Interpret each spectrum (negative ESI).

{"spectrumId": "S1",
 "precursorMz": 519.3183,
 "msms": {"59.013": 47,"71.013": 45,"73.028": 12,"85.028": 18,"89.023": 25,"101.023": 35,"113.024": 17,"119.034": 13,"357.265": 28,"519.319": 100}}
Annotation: Losses from the precursor: C6H10O5 to 357.265. Ranked ion formulas (unconfirmed): C27H43N4O6-, score 0.33. CE 27.5.

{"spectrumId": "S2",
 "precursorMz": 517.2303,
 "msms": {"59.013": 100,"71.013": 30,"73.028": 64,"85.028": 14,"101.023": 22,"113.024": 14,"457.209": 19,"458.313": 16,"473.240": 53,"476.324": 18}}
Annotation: Losses from the precursor: CO2 to 473.240, C2H4O2 to 457.209. Ranked ion formulas (unconfirmed): C25H33N4O8-, score 0.09. CE 27.5.

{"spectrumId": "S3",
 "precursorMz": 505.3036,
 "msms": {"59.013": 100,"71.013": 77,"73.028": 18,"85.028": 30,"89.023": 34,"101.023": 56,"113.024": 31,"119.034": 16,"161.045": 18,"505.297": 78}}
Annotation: Ranked ion formulas (unconfirmed): C26H41N4O6-, score 0.27. CE 27.5.

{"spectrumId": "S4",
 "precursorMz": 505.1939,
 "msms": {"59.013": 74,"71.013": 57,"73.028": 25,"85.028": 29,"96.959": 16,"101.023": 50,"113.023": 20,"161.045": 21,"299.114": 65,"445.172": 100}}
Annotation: Ranked ion formulas (unconfirmed): C23H29N4O9-, score 0.14. CE 27.5.

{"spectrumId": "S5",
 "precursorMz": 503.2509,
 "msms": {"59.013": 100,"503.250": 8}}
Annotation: Ranked ion formulas (unconfirmed): C25H35N4O7-, score 0.14. CE 27.5.

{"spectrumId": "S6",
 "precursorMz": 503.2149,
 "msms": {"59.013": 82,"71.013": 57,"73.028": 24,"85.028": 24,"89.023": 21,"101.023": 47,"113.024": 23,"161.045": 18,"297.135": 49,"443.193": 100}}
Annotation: Best ion formula, uncertain: C23H35O12-. This spectrum alone may not be enough to confirm it. CE 27.5.

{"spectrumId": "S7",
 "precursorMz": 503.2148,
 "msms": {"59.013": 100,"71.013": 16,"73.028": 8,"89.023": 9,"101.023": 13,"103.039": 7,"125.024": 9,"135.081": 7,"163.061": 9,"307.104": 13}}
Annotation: Best ion formula, uncertain: C23H35O12-. This spectrum alone may not be enough to confirm it. CE 27.5.

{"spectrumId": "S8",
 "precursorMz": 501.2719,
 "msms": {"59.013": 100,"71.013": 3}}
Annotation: Ranked ion formulas (unconfirmed): C26H37N4O6-, score 0.14. CE 27.5.

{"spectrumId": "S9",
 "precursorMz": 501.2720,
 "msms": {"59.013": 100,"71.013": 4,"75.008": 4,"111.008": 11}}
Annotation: Ranked ion formulas (unconfirmed): C26H37N4O6-, score 0.13. CE 27.5.

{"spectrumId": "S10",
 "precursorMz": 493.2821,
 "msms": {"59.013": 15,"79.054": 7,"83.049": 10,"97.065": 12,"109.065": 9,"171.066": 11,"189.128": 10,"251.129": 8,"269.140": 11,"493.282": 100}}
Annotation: Ranked ion formulas (unconfirmed): C28H37N4O4-, score 0.21. CE 27.5.

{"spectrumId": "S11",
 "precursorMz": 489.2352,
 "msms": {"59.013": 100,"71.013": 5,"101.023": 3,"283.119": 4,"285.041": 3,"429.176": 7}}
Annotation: Ranked ion formulas (unconfirmed): C24H33N4O7-, score 0.17. CE 27.5.

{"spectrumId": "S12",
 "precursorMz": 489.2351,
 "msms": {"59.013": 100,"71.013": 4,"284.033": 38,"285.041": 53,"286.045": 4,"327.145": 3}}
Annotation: Ranked ion formulas (unconfirmed): C24H33N4O7-, score 0.12. CE 27.5.

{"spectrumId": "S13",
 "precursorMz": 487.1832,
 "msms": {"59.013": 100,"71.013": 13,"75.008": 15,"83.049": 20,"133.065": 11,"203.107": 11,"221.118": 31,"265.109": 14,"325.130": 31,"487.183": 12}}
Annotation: C22H31O12-; most likely C22H32O12 as [M-H]-. No structure assigned. CE 27.5.

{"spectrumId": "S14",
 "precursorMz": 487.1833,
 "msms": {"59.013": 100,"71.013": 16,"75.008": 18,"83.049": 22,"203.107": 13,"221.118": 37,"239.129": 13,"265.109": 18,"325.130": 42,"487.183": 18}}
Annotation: C22H31O12-; most likely C22H32O12 as [M-H]-. No structure assigned. CE 27.5.

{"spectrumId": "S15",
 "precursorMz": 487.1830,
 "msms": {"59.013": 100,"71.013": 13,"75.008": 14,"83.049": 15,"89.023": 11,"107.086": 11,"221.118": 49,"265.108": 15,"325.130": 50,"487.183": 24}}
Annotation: C22H31O12-; most likely C22H32O12 as [M-H]-. No structure assigned. CE 27.5.

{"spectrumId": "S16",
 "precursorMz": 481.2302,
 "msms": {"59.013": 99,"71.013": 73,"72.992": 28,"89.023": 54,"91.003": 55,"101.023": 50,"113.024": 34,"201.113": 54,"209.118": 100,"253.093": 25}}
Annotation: Ranked ion formulas (unconfirmed): C22H33N4O8-, score 0.11. CE 27.5.

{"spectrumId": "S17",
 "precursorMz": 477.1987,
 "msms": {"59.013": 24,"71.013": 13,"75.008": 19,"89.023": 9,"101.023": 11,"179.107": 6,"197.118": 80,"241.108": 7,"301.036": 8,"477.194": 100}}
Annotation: Ranked ion formulas (unconfirmed): C22H29N4O8-, score 0.13. CE 27.5.

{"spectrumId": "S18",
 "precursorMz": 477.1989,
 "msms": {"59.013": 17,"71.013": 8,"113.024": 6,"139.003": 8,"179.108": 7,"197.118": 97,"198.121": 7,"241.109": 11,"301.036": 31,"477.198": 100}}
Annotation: Ranked ion formulas (unconfirmed): C22H29N4O8-, score 0.42. CE 27.5.

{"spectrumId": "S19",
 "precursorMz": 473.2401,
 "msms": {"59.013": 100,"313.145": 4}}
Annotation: Ranked ion formulas (unconfirmed): C24H33N4O6-, score 0.10. CE 27.5.

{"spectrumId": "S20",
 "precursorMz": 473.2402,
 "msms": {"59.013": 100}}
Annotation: Ranked ion formulas (unconfirmed): C24H33N4O6-, score 0.10. CE 27.5.

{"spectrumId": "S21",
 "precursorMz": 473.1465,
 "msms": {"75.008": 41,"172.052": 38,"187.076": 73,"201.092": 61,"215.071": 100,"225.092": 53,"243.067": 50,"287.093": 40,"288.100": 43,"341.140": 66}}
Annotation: Ranked ion formulas (unconfirmed): C25H21N4O6-, score 0.19. CE 27.5.

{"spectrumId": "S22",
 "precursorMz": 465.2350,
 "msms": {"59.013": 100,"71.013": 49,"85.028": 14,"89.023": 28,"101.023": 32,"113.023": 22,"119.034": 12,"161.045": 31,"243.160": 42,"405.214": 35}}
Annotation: Losses from the precursor: C2H4O2 to 405.214. Ranked ion formulas (unconfirmed): C22H33N4O7-, score 0.11. CE 27.5.

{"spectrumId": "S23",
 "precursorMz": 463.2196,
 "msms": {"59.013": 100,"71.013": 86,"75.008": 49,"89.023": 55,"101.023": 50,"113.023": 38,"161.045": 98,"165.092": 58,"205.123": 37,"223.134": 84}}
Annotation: Ranked ion formulas (unconfirmed): C22H31N4O7-, score 0.29. CE 27.5.

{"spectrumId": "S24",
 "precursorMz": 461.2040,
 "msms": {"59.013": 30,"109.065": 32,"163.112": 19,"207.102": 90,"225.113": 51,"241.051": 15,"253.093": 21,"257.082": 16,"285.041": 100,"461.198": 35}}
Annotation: Best ion formula, uncertain: C21H33O11-. This spectrum alone may not be enough to confirm it. (p = 0.78). CE 27.5.
Annotated peaks: 59.013 C2H3O2- | 207.102 C12H15O3- | 225.113 C12H17O4- | 241.051 C14H9O4- | 253.093 C9H17O8-

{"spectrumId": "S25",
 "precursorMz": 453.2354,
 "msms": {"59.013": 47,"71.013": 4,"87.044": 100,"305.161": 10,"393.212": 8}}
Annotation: Ranked ion formulas (unconfirmed): C21H33N4O7-, score 0.17. CE 27.5.

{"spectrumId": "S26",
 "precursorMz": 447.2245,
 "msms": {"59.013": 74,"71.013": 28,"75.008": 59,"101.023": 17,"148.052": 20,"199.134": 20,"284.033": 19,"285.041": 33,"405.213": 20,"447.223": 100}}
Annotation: Ion formula C21H35O10-; adduct and structure open. CE 27.5.

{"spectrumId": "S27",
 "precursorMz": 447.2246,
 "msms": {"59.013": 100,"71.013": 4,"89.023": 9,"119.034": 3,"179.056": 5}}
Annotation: Ranked ion formulas (unconfirmed): C22H31N4O6-, score 0.31. CE 27.5.

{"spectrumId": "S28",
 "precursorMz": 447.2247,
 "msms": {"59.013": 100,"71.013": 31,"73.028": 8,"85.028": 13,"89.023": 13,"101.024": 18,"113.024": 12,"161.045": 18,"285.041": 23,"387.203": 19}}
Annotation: Losses from the precursor: C2H4O2 to 387.203. Ranked ion formulas (unconfirmed): C22H31N4O6-, score 0.32. CE 27.5.

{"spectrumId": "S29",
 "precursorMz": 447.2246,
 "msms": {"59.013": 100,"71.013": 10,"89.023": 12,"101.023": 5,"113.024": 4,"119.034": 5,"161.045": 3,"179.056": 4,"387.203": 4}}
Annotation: Ranked ion formulas (unconfirmed): C22H31N4O6-, score 0.16. CE 27.5.

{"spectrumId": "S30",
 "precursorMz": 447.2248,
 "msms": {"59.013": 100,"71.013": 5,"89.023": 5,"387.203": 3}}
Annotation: Ranked ion formulas (unconfirmed): C22H31N4O6-, score 0.30. CE 27.5.

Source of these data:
Organism listed for the study: Causonis japonica
MS platform: Q Exactive
Project: Reference metabolome of Causonis japonica, several tissues, redundant spectra removed
